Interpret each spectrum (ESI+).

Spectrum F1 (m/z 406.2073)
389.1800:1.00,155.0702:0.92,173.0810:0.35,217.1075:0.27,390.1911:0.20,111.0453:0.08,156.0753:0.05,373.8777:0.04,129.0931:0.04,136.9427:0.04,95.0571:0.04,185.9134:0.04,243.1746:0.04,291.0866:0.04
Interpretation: [M+NH4]+ of C18H28O9; a weak lead is 1,4,7,14,17-pentaoxacyclotricosane-8,13,18,23-tetrone, O=C1CCCCC(=O)OCCOC(=O)CCCCC(=O)OCCOCCO1 or something close to it. Likely class: Carboxylic acids and derivatives. Retention 0.3 min.
Assigned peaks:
m/z 390.1911 C18H30O9+•
m/z 389.1800 C18H29O9+ loss of NH3
m/z 217.1075 C10H17O5+
m/z 111.0453 C6H7O2+
Possible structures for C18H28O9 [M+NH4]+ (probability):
1,4,7,14,17-pentaoxacyclotricosane-8,13,18,23-tetrone, O=C1CCCCC(=O)OCCOC(=O)CCCCC(=O)OCCOCCO1: 38%
something else: 62%

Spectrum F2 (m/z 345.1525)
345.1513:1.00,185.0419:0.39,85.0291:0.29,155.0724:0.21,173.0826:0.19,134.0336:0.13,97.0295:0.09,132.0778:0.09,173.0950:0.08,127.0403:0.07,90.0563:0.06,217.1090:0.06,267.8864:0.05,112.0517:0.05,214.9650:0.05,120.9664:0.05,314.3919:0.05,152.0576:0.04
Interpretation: Tentative composition C14H26NaO8+. Another ion of the same compound would help confirm this. Retention 0.3 min.
Assigned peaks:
m/z 345.1513 C14H26NaO8+ precursor
m/z 185.0419 C6H10NaO5+
m/z 97.0295 C5H5O2+
m/z 85.0291 C4H5O2+

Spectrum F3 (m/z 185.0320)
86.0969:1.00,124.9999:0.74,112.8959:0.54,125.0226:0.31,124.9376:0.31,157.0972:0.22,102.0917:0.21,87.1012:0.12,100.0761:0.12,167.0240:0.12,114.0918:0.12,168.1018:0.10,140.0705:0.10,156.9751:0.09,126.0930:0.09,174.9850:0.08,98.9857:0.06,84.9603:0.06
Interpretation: No confident formula. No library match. Retention 0.3 min.

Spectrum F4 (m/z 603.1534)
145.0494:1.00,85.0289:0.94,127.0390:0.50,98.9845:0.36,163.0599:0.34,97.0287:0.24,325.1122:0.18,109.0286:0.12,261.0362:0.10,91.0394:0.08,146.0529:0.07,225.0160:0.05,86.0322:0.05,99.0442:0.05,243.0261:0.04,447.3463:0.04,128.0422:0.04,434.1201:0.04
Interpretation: Low-mass fragments fit 97.0287 C5H5O2+, 91.0394 C3H7O3+, 85.0289 C4H5O2+. No confident formula. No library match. Retention 0.4 min.

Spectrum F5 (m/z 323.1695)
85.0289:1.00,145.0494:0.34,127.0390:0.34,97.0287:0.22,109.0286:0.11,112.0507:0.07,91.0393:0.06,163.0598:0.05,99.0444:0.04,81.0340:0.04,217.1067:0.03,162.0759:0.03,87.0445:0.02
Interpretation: Likely formula C14H26O8 ([M+H]+, ion C14H27O8+). Retention 0.3 min.
Assigned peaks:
m/z 163.0598 C6H11O5+
m/z 145.0494 C6H9O4+
m/z 127.0390 C6H7O3+
m/z 109.0286 C6H5O2+
m/z 99.0444 C5H7O2+
m/z 97.0287 C5H5O2+
m/z 91.0393 C3H7O3+
m/z 85.0289 C4H5O2+

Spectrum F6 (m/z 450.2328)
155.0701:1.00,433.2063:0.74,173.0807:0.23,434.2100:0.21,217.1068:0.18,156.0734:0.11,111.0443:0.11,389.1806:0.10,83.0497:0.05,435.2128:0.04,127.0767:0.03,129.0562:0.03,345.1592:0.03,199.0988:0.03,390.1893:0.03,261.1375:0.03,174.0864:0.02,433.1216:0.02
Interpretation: Likely 1,4,7,14,17,20-hexaoxacyclohexacosane-8,13,21,26-tetrone, O=C1CCCCC(=O)OCCOCCOC(=O)CCCCC(=O)OCCOCCO1 (C20H32O10, [M+NH4]+). Likely class: Carboxylic acids and derivatives. Retention 0.3 min.
Assigned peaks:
m/z 433.2063 C20H33O10+ loss of NH3
m/z 389.1806 C18H29O9+ loss of C2H7NO
m/z 217.1068 C10H17O5+
m/z 111.0443 C6H7O2+
m/z 83.0497 C5H7O+
Possible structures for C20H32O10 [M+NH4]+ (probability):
1,4,7,14,17,20-hexaoxacyclohexacosane-8,13,21,26-tetrone, O=C1CCCCC(=O)OCCOCCOC(=O)CCCCC(=O)OCCOCCO1: 74%
something else: 26%

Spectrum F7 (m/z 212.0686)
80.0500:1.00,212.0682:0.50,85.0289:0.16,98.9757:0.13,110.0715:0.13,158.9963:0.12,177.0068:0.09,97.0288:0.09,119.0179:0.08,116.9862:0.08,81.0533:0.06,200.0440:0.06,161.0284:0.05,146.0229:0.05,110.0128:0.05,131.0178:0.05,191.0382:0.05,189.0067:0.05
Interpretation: Tentative composition C8H15KNO3+. Another ion of the same compound would help confirm this. Retention 0.4 min.
Assigned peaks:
m/z 212.0682 C8H15KNO3+ precursor
m/z 97.0288 C5H5O2+
m/z 85.0289 C4H5O2+
m/z 80.0500 C5H6N+

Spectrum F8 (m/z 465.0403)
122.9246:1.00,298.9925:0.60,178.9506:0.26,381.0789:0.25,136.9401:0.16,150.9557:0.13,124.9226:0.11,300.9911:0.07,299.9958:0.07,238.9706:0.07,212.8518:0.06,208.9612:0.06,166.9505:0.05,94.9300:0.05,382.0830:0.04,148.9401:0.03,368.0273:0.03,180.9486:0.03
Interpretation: Reads as inorganic or metal-containing ion. Retention 0.3 min.

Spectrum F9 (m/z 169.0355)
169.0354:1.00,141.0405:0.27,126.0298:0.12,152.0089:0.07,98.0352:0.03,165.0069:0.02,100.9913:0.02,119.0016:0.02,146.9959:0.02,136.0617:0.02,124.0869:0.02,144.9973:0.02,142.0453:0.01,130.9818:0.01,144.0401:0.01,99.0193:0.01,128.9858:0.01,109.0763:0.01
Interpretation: [M+H]+ of C5H4N4O3; a weak lead is Uric acid, O=c1[nH]c(=O)c2[nH]c(O)nc2[nH]1 or something close to it. A better scan would help confirm this. Retention 0.4 min.
Assigned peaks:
m/z 169.0354 C5H5N4O3+ precursor
m/z 141.0405 C4H5N4O2+ loss of CO
m/z 126.0298 C4H4N3O2+ loss of HNCO
m/z 98.0352 C3H4N3O+ loss of C2HNO2

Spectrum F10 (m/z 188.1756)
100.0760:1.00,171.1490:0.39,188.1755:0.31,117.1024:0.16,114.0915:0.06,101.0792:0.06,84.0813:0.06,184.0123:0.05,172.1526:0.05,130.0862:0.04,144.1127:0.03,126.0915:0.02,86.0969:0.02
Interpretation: [M+H]+ of C9H21N3O; a weak lead is N1-Acetylspermidine, CC(=O)NCCCNCCCCN or something close to it. Likely class: Carboximidic acids and derivatives. Retention 0.4 min.
Assigned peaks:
m/z 188.1755 C9H22N3O+ precursor
m/z 171.1490 C9H19N2O+ loss of NH3
m/z 117.1024 C5H13N2O+ loss of C4H9N
m/z 114.0915 C6H12NO+ loss of C3H10N2
m/z 100.0760 C5H10NO+ loss of C4H12N2
m/z 84.0813 C5H10N+
Possible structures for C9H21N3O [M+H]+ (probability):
N1-Acetylspermidine, CC(=O)NCCCNCCCCN: 19%
something else: 81%

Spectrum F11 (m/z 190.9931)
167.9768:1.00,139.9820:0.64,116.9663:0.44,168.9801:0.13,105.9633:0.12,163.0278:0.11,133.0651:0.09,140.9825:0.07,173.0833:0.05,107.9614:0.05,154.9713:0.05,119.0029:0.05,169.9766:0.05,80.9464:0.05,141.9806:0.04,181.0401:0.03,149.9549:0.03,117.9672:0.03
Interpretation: Reads as inorganic or metal-containing ion. Retention 0.2 min.

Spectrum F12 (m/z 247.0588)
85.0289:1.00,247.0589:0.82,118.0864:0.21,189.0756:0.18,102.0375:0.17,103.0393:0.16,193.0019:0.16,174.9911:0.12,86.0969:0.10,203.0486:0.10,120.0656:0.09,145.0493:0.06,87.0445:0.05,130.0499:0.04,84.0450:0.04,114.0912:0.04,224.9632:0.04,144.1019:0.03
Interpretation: Tentative composition C9H12KN4O2+. Another ion of the same compound would help confirm this. Retention 0.5 min.
Assigned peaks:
m/z 247.0589 C9H12KN4O2+ precursor
m/z 174.9911 C6H4KN2O2+ loss of C3H8N2
m/z 87.0445 C4H7O2+
m/z 85.0289 C4H5O2+

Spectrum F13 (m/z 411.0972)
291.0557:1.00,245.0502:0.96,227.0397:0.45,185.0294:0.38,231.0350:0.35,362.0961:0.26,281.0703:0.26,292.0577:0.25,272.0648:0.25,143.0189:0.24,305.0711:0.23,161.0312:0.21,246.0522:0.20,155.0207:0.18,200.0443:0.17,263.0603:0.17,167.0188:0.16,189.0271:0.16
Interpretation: Precursor loses C6H12O6 to 231.0350. Tentative formulas, best first: C16H19N4O7S+ (95% of fragment height). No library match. Retention 0.4 min.

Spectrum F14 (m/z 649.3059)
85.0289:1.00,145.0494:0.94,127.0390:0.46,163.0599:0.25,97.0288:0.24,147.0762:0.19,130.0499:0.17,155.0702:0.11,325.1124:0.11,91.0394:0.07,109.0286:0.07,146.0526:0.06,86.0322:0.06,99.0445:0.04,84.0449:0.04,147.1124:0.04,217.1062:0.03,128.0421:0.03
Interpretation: Low-mass fragments fit 147.0762 C5H11N2O3+, 130.0499 C5H8NO3+, 109.0286 C6H5O2+, 97.0288 C5H5O2+, 91.0394 C3H7O3+, 85.0289 C4H5O2+. No confident formula. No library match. Retention 0.3 min.

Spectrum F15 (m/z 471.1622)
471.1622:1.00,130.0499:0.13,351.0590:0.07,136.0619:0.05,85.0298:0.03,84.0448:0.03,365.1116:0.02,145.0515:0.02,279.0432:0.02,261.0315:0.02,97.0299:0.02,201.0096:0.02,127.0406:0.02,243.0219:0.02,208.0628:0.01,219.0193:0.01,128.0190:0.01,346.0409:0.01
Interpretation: Tentative composition C20H32KO10+. Another ion of the same compound would help confirm this. Retention 0.4 min.

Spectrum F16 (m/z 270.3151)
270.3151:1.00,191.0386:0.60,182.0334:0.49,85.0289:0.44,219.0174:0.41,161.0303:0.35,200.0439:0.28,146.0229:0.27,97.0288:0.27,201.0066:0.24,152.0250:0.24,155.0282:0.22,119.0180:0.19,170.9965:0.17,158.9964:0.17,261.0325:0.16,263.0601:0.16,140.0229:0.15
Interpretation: Tentative composition C18H40N+. A better scan would help confirm this. Much of the strong signal is not assigned to this ion. Retention 0.3 min.

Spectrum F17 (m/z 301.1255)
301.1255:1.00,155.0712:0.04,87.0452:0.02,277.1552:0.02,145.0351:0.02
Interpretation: Tentative composition C12H22NaO7+. A better scan would help confirm this. Retention 0.2 min.
Assigned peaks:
m/z 301.1255 C12H22NaO7+ precursor
m/z 87.0452 C4H7O2+

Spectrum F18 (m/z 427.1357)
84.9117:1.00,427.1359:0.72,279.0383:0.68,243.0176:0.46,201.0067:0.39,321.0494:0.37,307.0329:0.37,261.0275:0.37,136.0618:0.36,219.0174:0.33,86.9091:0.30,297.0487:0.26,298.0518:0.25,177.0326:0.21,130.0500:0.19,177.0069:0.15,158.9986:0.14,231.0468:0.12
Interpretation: Tentative composition C18H28KO9+. Another ion of the same compound would help confirm this. Much of the strong signal is not assigned to this ion. Retention 0.3 min.

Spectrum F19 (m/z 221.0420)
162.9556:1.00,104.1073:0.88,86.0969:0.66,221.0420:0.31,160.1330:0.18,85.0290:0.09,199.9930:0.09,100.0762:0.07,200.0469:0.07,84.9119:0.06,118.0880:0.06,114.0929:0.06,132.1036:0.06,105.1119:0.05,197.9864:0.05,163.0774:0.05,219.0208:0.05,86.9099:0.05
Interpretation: Low-mass fragments fit 85.0290 C4H5O2+. No confident formula. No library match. Retention 0.3 min.

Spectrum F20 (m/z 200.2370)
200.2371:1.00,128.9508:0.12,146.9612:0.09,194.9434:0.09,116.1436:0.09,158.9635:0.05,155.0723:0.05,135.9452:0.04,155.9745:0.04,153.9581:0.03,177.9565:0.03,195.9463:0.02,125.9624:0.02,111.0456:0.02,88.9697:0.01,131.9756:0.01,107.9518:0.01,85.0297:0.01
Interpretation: Tentative composition C13H30N+. A better scan would help confirm this. Retention 0.3 min.

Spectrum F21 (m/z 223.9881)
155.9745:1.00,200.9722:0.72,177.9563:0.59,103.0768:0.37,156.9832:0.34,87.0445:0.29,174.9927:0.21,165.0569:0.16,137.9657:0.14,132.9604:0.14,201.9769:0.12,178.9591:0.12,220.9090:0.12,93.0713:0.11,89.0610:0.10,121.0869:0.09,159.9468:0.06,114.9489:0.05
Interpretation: Reads as inorganic or metal-containing ion. Retention 0.2 min.

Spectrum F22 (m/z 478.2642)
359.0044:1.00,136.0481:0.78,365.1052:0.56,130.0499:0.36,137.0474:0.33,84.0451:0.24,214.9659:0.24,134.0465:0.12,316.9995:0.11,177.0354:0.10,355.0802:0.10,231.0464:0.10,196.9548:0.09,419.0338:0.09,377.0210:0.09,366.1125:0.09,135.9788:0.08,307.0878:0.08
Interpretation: Low-mass fragments fit 130.0499 C5H8NO3+, 84.0451 C4H6NO+. No confident formula. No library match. Retention 0.3 min.

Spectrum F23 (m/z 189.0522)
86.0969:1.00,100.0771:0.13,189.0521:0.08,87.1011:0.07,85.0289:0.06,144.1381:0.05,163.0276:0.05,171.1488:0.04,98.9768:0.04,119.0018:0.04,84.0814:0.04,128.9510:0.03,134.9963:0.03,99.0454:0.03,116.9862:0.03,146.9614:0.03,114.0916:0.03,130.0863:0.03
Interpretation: Low-mass fragments fit 85.0289 C4H5O2+. No confident formula. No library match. Retention 0.5 min.

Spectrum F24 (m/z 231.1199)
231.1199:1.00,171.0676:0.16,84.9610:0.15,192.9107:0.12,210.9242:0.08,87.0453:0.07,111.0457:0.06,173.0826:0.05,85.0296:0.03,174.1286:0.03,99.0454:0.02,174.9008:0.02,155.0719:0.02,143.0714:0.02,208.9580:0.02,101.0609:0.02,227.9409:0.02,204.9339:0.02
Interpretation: Tentative composition C9H20NaO5+. A better scan would help confirm this. Retention 0.2 min.

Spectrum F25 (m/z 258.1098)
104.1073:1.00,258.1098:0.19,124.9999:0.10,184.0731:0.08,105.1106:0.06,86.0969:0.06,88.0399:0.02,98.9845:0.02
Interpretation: Tentative formulas, best first: C8H21NO6P+ (81% of fragment height); C10H21KNO4+ (81% of fragment height). Under C8H21NO6P+: peaks explained: 184.0731 C5H15NO4P+, 124.9999 C2H6O4P+, 104.1073 C5H14NO+, 86.0969 C5H12N+. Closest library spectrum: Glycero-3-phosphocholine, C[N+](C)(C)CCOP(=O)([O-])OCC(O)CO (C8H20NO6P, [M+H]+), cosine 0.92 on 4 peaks; too weak to name it. Retention 0.4 min.

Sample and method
Species: Homo sapiens
Mass spectrometer: Q Exactive
Study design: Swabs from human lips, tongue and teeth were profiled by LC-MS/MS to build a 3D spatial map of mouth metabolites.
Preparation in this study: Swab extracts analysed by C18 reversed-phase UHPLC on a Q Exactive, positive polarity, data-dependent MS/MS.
Material: mouth swab
Method: C18 RP-UHPLC, Q Exactive, positive mode
Title: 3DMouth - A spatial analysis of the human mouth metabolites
Tags: Human, Swab, Mouth, Teeth
